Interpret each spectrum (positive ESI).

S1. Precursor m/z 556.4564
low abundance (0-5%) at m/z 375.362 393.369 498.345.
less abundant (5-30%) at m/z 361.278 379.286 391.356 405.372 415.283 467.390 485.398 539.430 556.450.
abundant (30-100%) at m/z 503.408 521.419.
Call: Peaks explained: 539.430 C32H59O6+, 521.419 C32H57O5+, 503.408 C32H55O4+, 485.398 C32H53O3+, 467.390 C32H51O2+, 391.356 C26H47O2+. Best ion formula, uncertain: C32H62NO6+. RT = 89 s.
Chance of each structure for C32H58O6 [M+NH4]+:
- 13,20-dioxodotriacontanedioic acid, O=C(O)CCCCCCCCCCCC(=O)CCCCCCC(=O)CCCCCCCCCCCC(=O)O: 34%
- something else: 66%

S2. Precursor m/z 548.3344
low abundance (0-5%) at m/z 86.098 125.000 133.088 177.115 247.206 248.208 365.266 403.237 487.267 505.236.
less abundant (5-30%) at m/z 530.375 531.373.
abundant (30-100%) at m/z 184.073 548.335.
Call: Fragments: 247.206 C17H27O+, 184.073 C5H15NO4P+. Best ion formula, uncertain: C27H51NO8P+. RT = 81 s

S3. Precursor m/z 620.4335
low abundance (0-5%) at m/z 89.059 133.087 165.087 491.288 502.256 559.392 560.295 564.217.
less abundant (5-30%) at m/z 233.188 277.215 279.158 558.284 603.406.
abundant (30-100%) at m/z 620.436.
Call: Best ion formula, uncertain: C32H62NO10+. This scan alone may not settle the call. RT = 69 s

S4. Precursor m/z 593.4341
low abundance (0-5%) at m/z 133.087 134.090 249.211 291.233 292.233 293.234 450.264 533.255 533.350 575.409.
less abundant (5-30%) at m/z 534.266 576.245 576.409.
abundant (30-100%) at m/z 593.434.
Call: Precursor loses NH3 to 576.409. Fragments with one fitting formula: 133.087 C6H13O3+. RT = 87 s

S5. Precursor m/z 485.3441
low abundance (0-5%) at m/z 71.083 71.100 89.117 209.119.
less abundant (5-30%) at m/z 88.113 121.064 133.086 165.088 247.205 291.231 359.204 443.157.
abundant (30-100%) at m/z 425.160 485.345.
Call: Peaks explained: 291.231 C19H31O2+, 247.205 C17H27O+. Likely formula C27H48O7 ([M+H]+, ion C27H49O7+). RT = 91 s

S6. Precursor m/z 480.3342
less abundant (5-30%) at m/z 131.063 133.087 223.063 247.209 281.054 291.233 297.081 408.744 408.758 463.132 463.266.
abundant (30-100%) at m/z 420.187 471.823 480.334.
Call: Unknown. RT = 71 s

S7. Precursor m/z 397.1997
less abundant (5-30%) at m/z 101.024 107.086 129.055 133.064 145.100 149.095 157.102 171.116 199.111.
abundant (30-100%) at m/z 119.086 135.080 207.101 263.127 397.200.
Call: Fragments: 263.127 C15H19O4+, 135.080 C9H11O+, 119.086 C9H11+. Best ion formula, uncertain: C24H29O5+. RT = 71 s.
Chance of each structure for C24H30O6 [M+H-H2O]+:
- Dimethyldibenzylidene sorbitol, Cc1ccc(C2OC3COC(c4ccc(C)c(C)c4)OC3C(C(O)CO)O2)cc1C: 10%
- Cc1cc(C)cc(C2OC3COC(c4cc(C)cc(C)c4)OC3C(C(O)CO)O2)c1: 3%
- something else: 87%

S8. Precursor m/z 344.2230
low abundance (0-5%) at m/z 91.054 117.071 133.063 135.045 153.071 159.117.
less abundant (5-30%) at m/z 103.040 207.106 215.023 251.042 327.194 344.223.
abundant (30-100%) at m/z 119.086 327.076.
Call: Fragments with one fitting formula: 119.086 C9H11+, 103.040 C4H7O3+. RT = 73 s

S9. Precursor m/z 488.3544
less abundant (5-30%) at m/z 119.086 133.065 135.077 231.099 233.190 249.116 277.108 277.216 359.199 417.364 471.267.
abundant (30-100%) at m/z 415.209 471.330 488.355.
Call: Best ion formula, uncertain: C26H50NO7+. The call may need more than this one scan. RT = 74 s

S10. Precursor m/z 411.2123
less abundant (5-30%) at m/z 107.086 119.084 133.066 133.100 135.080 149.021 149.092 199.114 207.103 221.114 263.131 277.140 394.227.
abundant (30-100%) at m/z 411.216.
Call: Fragments with one fitting formula: 107.086 C8H11+. RT = 88 s

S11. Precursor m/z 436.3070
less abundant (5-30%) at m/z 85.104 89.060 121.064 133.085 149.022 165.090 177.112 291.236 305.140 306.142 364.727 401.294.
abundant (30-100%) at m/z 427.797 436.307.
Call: Fragments with one fitting formula: 89.060 C4H9O2+. RT = 74 s

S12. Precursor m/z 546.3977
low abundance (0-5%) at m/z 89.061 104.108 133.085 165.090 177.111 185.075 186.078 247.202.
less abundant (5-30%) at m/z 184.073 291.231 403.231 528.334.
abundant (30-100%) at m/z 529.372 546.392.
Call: Precursor loses NH3 to 529.372. Fragments with one fitting formula: 104.108 C5H14NO+, 89.061 C4H9O2+. RT = 81 s

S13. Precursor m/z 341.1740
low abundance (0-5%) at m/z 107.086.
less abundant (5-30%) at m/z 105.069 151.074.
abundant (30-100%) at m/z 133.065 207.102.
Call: Likely formula C21H24O4 ([M+H]+, ion C21H25O4+). RT = 75 s.
Chance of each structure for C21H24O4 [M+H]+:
- Bisphenol A diglycidyl ether, CC(C)(c1ccc(OCC2CO2)cc1)c1ccc(OCC2CO2)cc1: 16%
- something else: 84%

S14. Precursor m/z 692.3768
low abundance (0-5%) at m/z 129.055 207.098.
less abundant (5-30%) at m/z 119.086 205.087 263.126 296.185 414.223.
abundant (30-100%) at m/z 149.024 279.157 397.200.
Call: Candidate ion formulas, none certain: C40H54NO9+ 0.16. Fragments with one fitting formula: 119.086 C9H11+. RT = 75 s

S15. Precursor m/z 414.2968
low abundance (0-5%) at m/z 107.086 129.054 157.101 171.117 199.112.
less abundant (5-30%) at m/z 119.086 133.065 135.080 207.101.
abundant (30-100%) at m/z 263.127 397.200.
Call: Best ion formula, uncertain: C26H40NO3+. Much of the strong signal is not assigned to this ion. RT = 74 s

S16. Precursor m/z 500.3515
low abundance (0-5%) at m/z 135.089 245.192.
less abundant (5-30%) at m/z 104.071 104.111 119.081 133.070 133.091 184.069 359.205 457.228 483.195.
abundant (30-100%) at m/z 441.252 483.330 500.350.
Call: Fragments with one fitting formula: 119.081 C4H11N2O2+, 104.071 C4H10NO2+. RT = 76 s

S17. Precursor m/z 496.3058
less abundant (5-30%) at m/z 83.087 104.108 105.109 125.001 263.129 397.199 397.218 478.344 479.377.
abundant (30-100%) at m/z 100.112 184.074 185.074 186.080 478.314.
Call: Fragments with one fitting formula: 104.108 C5H14NO+, 100.112 C6H14N+. RT = 74 s

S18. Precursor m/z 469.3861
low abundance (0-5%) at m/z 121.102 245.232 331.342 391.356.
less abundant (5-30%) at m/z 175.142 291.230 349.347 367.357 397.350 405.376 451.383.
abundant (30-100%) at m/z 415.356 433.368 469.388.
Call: Likely formula C28H52O5 ([M+H]+, ion C28H53O5+). RT = 91 s

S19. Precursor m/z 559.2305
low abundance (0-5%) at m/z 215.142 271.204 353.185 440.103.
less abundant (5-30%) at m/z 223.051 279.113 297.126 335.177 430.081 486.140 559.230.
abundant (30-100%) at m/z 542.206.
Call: Candidate ion formulas, none certain: C25H39N2O10S+ 0.19; C32H32N4NaO4+ 0.11; C28H36ClN4O6+ 0.10. Precursor loses NH3 to 542.206. RT = 89 s

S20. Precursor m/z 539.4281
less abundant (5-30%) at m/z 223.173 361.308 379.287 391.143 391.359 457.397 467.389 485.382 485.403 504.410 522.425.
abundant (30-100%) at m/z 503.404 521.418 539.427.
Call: Assigned ions: 521.418 C32H57O5+, 467.389 C32H51O2+, 391.359 C26H47O2+. Best ion formula, uncertain: C32H59O6+. RT = 92 s.
Chance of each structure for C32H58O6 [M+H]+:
- 13,20-dioxodotriacontanedioic acid, O=C(O)CCCCCCCCCCCC(=O)CCCCCCC(=O)CCCCCCCCCCCC(=O)O: 10%
- something else: 90%

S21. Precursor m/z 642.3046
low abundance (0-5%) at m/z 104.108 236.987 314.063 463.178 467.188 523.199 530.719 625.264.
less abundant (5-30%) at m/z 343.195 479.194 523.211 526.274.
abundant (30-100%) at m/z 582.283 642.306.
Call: Precursor loses C2H4O2 to 582.283. Fragments with one fitting formula: 104.108 C5H14NO+. RT = 79 s

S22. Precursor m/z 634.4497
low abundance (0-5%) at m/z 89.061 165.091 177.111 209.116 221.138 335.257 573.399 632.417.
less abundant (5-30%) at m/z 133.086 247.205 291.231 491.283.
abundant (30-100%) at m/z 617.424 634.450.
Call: Assigned ions: 617.424 C33H61O10+, 491.283 C24H43O10+, 291.231 C19H31O2+, 247.205 C17H27O+, 177.111 C8H17O4+, 133.086 C6H13O3+. Tentatively Nonoxynol-9, CCCCCCCCCc1ccc(OCCOCCOCCOCCOCCOCCOCCOCCOCCO)cc1 (C33H60O10, [M+NH4]+). Likely class: Phenol ethers. RT = 87 s.
Chance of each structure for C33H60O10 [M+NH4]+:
- Nonoxynol-9, CCCCCCCCCc1ccc(OCCOCCOCCOCCOCCOCCOCCOCCOCCO)cc1: 64%
- CCC(C)CCC(CC)c1ccc(OCCOCCOCCOCCOCCOCCOCCOCCOCCO)cc1: 7%
- CCC(C)CC(C)(CC)c1ccc(OCCOCCOCCOCCOCCOCCOCCOCCOCCO)cc1: 6%
- CCCCCCC(C)(C)c1ccc(OCCOCCOCCOCCOCCOCCOCCOCCOCCO)cc1: 4%
- something else: 19%

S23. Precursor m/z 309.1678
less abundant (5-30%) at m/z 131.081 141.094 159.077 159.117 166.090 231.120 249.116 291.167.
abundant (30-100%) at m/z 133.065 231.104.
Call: Best ion formula, uncertain: C17H25O5+. This scan alone may not settle the call. RT = 78 s

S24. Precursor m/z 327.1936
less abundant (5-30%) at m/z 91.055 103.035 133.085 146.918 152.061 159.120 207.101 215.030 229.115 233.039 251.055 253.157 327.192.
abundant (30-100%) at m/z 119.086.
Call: Best ion formula, uncertain: C21H27O3+. The call may need more than this one scan. RT = 73 s.
Chance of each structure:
- COC(=O)C1(C)CCCC2(C)C1=CC(=O)c1cc(C(C)C)ccc12 as [M+H]+: 9%
- COC(=O)C1(C)CCCC2(C)c3ccc(C(C)C)cc3C(=O)C(O)C12 as [M+H-H2O]+: 6%
- something else: 85%

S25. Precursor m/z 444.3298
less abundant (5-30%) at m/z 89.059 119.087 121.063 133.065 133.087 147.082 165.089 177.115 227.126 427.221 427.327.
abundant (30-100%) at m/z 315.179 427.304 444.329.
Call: Assigned ions: 427.304 C24H43O6+, 315.179 C16H27O6+, 133.065 C9H9O+. [M+NH4]+ of C24H42O6, probably CC(C)(C)CC(C)(C)c1ccc(OCCOCCOCCOCCOCCO)cc1. Likely class: Benzene and substituted derivatives. RT = 78 s.
Chance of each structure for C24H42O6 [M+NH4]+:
- CC(C)(C)CC(C)(C)c1ccc(OCCOCCOCCOCCOCCO)cc1: 72%
- CCCCCC(C)(C)c1ccc(OCCOCCOCCOCCOCCO)cc1: 5%
- something else: 23%

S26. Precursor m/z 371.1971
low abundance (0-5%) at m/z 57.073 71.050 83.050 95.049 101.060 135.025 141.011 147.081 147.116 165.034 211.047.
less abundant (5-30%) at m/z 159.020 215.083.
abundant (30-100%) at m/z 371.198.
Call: Reads as metal adduct ion. RT = 78 s

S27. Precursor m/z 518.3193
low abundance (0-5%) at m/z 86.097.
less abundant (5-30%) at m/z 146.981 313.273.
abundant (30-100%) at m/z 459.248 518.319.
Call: Peaks explained: 459.248 C21H41NaO7P+, 313.273 C19H37O3+. A weak lead: LPC 16:0, C24H50NO7P, [M+Na]+. RT = 89 s

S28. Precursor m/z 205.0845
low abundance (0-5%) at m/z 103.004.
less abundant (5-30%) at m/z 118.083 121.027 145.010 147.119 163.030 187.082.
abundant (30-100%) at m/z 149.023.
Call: Likely formula C12H12O3 ([M+H]+, ion C12H13O3+). RT = 70 s.
Chance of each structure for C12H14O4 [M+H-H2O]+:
- Diethyl phthalate, CCOC(=O)c1ccccc1C(=O)OCC: 15%
- something else: 85%

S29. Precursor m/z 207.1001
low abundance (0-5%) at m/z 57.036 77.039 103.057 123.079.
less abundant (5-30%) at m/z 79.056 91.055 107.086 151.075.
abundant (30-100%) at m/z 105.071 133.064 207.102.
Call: Best ion formula, uncertain: C12H15O3+. This scan alone may not settle the call. RT = 73 s

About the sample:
Source: Homo sapiens
Run details: clinical group: metabolic syndrome; time: visit 3; material: plasma
Project: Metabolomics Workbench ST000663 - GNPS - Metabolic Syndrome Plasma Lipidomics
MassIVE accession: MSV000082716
